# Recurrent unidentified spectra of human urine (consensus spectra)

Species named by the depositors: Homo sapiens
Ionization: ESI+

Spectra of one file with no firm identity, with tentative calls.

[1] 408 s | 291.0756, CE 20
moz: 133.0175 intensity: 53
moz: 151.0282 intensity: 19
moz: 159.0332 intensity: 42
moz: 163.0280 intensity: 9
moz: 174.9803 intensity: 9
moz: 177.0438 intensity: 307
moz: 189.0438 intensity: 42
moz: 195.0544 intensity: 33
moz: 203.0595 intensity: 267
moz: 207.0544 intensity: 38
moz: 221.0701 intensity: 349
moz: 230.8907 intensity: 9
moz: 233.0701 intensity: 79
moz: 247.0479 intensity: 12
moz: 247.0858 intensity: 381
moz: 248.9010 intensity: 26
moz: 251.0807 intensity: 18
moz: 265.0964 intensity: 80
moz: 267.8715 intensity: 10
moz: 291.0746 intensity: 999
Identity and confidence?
Reads as calcium adduct ion (CaC10H19O7+).

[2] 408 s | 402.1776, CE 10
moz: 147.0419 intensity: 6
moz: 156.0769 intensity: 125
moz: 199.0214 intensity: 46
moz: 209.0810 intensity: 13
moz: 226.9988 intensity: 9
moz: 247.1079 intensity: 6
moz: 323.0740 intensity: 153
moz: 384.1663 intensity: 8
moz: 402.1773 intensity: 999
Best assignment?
Ion formula probably C19H24N5O5+. A better scan would help confirm this.

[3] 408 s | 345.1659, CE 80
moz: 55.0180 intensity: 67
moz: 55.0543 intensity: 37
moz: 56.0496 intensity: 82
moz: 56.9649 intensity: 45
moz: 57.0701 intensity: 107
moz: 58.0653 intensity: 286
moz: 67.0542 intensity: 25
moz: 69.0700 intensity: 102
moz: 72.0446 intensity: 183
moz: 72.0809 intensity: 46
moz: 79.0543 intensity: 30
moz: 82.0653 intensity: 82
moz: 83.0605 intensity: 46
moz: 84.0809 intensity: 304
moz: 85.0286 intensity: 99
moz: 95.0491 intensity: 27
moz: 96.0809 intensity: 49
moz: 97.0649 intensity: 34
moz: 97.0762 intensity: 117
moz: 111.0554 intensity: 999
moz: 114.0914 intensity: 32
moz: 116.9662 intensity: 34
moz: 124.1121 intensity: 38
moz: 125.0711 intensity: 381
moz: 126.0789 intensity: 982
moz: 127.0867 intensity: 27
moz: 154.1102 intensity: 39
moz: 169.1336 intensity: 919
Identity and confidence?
Ion formula probably C15H25N2O7+.
Annotated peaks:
  m/z 55.0180 C3H3O+
  m/z 56.0496 C3H6N+
  m/z 57.0701 C4H9+
  m/z 58.0653 C3H8N+
  m/z 69.0700 C5H9+
  m/z 72.0446 C3H6NO+
  m/z 72.0809 C4H10N+
  m/z 82.0653 C5H8N+
  m/z 83.0605 C4H7N2+
  m/z 84.0809 C5H10N+
  m/z 85.0286 C4H5O2+
  m/z 96.0809 C6H10N+
  m/z 97.0762 C5H9N2+
  m/z 111.0554 C5H7N2O+
  m/z 125.0711 C6H9N2O+
  m/z 169.1336 C9H17N2O+

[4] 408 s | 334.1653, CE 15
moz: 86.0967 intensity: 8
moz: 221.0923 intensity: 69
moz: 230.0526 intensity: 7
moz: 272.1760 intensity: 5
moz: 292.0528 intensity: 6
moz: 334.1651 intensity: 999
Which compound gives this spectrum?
Ion formula probably C18H24NO5+.

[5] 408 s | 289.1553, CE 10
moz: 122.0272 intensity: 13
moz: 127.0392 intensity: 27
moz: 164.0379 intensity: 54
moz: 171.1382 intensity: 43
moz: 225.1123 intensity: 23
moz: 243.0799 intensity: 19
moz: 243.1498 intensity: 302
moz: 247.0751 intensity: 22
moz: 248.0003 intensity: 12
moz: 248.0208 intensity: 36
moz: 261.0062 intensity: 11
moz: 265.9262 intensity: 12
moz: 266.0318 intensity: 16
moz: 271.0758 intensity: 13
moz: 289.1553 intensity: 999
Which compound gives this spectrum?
Precursor loses CH2O2 to 243.1498. Ranked ion formulas (unconfirmed): C16H21N2O3+ (score 0.61, explains 38%). The first would be C16H20N2O3 as [M+H]+. Under C16H21N2O3+: main product ions: 243.1498 C15H19N2O+, 127.0392 C6H7O3+.

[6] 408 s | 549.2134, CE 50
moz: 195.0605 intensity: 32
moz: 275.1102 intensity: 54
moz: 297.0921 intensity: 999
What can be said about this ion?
Unassigned.

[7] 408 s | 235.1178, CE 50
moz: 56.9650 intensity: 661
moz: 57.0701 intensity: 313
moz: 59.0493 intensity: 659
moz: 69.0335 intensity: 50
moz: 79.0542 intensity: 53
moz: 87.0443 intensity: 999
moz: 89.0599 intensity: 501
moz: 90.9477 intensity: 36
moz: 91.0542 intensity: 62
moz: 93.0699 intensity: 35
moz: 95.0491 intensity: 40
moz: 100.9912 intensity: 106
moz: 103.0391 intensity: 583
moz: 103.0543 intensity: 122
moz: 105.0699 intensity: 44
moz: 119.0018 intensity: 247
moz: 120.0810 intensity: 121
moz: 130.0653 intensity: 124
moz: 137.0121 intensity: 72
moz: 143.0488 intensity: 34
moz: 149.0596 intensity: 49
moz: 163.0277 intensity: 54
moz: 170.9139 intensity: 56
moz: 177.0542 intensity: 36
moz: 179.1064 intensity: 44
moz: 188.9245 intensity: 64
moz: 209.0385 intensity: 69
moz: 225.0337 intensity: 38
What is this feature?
Precursor loses C6H10O4 to 89.0599. Low-mass fragments fit 130.0653 C9H8N+, 120.0810 C8H10N+, 103.0391 C4H7O3+, 89.0599 C4H9O2+, 87.0443 C4H7O2+, 59.0493 C3H7O+, 57.0701 C4H9+.

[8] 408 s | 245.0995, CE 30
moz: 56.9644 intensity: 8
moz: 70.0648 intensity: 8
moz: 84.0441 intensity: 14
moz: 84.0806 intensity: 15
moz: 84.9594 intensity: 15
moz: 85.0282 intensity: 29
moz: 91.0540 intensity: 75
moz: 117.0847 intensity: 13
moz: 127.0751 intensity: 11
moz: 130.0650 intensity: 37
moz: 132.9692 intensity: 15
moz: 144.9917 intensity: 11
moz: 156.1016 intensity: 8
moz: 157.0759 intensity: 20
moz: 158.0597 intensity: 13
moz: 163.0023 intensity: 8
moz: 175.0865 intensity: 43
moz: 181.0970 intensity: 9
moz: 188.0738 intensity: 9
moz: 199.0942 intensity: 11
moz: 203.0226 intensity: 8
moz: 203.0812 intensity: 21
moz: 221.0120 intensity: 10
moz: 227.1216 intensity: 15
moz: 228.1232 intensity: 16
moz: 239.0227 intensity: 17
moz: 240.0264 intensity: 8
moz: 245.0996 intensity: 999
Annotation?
Precursor loses CH2O2 to 199.0942. Low-mass fragments fit 91.0540 C7H7+, 84.0806 C5H10N+, 84.0441 C4H6NO+, 70.0648 C4H8N+.

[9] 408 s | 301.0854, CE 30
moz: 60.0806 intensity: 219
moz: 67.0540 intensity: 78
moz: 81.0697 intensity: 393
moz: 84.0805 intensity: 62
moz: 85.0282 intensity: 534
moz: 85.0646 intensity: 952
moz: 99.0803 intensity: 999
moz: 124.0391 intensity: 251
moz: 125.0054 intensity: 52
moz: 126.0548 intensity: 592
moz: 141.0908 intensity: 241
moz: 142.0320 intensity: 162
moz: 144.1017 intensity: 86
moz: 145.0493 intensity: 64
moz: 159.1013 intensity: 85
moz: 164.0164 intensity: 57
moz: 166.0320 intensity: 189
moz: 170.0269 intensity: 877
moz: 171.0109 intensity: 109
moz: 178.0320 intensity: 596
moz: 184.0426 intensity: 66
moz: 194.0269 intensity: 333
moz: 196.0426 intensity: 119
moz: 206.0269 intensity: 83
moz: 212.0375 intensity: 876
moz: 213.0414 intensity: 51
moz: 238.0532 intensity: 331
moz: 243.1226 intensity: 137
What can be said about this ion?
C12H17N2O5S+; most likely C12H16N2O5S as [M+H]+. No structure assigned.
Annotated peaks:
  m/z 60.0806 C3H10N+
  m/z 67.0540 C5H7+
  m/z 81.0697 C6H9+
  m/z 84.0805 C5H10N+
  m/z 85.0282 C4H5O2+
  m/z 85.0646 C5H9O+
  m/z 99.0803 C6H11O+
  m/z 124.0391 C6H6NO2+
  m/z 125.0054 C6H5OS+
  m/z 126.0548 C6H8NO2+
  m/z 141.0908 C8H13O2+
  m/z 142.0320 C6H8NOS+
  m/z 144.1017 C7H14NO2+
  m/z 145.0493 C6H9O4+
  m/z 159.1013 C8H15O3+
  m/z 164.0164 C8H6NOS+
  m/z 166.0320 C8H8NOS+
  m/z 170.0269 C7H8NO2S+
  m/z 171.0109 C7H7O3S+
  m/z 178.0320 C9H8NOS+
  m/z 184.0426 C8H10NO2S+
  m/z 194.0269 C9H8NO2S+
  m/z 196.0426 C9H10NO2S+
  m/z 206.0269 C10H8NO2S+
  m/z 212.0375 C9H10NO3S+
  m/z 238.0532 C11H12NO3S+

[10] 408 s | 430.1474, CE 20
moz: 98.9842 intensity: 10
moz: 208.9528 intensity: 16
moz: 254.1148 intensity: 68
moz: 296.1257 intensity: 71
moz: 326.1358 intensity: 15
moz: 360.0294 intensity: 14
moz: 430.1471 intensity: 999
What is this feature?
C20H25NNaO8+; most likely C20H25NO8 as [M+Na]+. No structure assigned.
Annotated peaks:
  m/z 254.1148 C14H17NNaO2+
  m/z 296.1257 C16H19NNaO3+
  m/z 326.1358 C16H22O7+•
  m/z 430.1471 C20H25NNaO8+ (precursor)

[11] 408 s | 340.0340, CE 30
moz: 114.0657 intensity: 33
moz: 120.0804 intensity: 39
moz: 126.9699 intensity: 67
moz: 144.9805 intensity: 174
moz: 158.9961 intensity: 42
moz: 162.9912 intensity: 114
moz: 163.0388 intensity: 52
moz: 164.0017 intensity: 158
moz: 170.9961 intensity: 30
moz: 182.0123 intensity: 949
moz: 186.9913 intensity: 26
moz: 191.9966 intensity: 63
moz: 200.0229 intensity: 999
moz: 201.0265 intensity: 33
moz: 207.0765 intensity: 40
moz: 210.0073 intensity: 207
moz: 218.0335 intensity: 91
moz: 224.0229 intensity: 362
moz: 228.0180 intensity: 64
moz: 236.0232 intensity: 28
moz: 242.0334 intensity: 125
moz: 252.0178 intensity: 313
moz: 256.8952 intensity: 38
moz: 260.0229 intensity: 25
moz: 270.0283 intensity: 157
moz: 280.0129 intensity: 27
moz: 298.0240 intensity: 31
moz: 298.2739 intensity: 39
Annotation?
Precursor loses C6H8O6 to 164.0017. Ranked ion formulas (unconfirmed): C10H14NO10S+ (score 0.24, explains 85%).

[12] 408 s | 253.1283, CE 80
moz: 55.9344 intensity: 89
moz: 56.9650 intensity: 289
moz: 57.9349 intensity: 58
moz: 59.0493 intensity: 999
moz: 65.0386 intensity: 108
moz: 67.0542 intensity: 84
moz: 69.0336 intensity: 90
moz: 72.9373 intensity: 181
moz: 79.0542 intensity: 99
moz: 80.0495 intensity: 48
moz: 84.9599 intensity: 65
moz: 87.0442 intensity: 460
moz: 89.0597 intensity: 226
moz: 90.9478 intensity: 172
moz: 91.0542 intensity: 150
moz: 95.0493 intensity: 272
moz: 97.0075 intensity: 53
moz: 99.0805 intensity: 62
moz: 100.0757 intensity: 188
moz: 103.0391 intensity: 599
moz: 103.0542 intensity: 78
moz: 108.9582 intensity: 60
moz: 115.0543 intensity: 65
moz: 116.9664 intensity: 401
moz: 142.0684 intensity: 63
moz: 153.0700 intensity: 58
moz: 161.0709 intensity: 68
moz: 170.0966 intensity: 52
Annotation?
Ion formula probably C10H21O7+.
Annotated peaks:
  m/z 59.0493 C3H7O+
  m/z 65.0386 C5H5+
  m/z 67.0542 C5H7+
  m/z 69.0336 C4H5O+
  m/z 79.0542 C6H7+
  m/z 87.0442 C4H7O2+
  m/z 89.0597 C4H9O2+
  m/z 91.0542 C7H7+
  m/z 95.0493 C6H7O+
  m/z 99.0805 C6H11O+
  m/z 103.0391 C4H7O3+
  m/z 103.0542 C8H7+
  m/z 115.0543 C9H7+

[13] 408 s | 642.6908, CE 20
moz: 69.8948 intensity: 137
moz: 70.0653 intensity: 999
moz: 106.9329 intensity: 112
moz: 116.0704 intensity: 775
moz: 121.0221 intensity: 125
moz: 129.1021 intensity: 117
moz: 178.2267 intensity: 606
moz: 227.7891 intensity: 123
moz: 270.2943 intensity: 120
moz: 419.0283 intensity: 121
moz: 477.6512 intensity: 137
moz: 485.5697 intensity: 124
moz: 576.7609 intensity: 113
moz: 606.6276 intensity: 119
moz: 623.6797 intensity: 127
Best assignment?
Low-mass fragments fit 129.1021 C6H13N2O+, 116.0704 C5H10NO2+, 70.0653 C4H8N+.

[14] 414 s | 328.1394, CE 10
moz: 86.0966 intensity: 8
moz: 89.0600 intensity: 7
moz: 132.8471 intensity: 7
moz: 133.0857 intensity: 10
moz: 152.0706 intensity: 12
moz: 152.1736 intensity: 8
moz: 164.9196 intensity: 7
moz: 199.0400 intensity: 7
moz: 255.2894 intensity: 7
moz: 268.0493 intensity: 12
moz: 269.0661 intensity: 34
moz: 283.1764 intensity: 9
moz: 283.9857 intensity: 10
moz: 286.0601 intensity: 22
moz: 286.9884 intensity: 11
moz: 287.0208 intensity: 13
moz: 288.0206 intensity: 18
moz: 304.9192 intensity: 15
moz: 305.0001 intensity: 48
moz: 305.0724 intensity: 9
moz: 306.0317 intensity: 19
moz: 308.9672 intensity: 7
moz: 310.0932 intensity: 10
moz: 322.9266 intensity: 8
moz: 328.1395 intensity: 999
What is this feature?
Ion formula probably C15H22NO7+. A better scan would help confirm this.

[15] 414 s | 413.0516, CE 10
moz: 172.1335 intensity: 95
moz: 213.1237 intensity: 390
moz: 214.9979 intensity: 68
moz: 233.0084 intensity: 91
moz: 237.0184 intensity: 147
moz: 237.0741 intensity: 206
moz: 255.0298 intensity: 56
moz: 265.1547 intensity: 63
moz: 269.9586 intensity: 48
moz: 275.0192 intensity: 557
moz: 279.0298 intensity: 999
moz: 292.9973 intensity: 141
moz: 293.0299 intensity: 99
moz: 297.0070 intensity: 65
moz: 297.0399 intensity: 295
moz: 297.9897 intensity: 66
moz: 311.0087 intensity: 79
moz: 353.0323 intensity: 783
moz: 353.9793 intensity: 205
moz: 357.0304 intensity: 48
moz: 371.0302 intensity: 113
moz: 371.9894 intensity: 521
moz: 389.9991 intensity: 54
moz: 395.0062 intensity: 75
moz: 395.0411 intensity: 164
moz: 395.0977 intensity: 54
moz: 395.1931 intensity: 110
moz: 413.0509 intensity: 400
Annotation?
Precursor loses H2O to 395.0411, C3H9N to 353.9793, C6H8O6 to 237.0184. Low-mass fragments fit 172.1335 C9H18NO2+.

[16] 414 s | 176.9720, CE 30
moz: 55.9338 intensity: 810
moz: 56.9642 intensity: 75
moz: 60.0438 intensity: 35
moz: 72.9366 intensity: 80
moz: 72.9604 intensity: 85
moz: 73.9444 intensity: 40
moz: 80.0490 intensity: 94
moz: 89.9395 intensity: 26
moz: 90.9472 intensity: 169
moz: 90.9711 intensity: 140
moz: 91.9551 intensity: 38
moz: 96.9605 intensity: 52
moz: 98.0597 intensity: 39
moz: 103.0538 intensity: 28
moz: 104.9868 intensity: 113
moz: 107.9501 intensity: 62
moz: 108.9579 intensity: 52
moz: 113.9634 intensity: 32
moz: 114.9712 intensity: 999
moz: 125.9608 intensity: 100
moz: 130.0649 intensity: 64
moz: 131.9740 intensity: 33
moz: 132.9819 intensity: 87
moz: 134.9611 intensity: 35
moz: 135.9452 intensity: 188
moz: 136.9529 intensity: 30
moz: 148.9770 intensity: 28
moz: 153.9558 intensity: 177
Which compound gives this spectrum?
Reads as inorganic or metal-containing ion.

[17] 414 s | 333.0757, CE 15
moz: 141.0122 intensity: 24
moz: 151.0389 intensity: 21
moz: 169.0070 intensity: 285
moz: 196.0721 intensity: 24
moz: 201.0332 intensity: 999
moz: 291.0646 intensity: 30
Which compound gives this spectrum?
Ion formula probably C12H17N2O7S+.
Ranked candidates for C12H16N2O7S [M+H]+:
  COC(=O)Cc1cn(C2OC(CO)C(O)C2O)c(=S)[nH]c1=O, p=0.37
  COC(=O)Cc1cn(C2OC(CO)C(O)C2O)c(=O)[nH]c1=S, p=0.04
  COC(C=O)c1cn(C2OC(CO)C(O)C2O)c(=S)[nH]c1=O, p=0.03
  something else, p=0.56
Annotated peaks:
  m/z 169.0070 C6H5N2O2S+
  m/z 201.0332 C7H9N2O3S+

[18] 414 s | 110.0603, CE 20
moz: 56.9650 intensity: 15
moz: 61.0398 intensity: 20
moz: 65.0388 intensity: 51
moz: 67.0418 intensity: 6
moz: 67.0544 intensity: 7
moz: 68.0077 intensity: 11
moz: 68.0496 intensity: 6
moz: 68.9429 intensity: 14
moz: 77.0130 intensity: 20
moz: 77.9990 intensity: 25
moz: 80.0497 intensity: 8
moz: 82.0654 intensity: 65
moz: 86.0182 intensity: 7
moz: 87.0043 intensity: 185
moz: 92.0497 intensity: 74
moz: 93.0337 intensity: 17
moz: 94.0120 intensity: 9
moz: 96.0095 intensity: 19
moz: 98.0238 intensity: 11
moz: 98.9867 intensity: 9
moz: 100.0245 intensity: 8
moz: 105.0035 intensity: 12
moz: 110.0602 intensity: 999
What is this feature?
The ion is C6H8NO+. May be an in-source fragment.

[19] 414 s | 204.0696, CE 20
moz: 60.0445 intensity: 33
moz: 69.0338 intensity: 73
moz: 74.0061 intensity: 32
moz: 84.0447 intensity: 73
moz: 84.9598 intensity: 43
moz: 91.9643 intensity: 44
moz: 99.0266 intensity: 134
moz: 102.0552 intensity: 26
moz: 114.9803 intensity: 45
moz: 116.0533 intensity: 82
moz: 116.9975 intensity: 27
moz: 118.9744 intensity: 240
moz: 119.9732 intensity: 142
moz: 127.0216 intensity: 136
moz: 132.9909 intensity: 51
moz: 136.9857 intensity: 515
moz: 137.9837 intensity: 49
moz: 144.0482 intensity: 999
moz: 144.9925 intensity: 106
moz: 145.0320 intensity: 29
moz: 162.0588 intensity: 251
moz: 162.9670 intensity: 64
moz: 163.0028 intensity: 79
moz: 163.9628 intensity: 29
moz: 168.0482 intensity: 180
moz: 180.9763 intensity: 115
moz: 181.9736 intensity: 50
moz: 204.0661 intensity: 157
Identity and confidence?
Ion formula probably C8H14NO3S+. The call may need more than this one scan.
Annotated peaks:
  m/z 69.0338 C4H5O+
  m/z 84.0447 C4H6NO+
  m/z 99.0266 C5H7S+
  m/z 116.0533 C5H10NS+
  m/z 127.0216 C6H7OS+
  m/z 144.0482 C6H10NOS+
  m/z 162.0588 C6H12NO2S+
  m/z 168.0482 C8H10NOS+
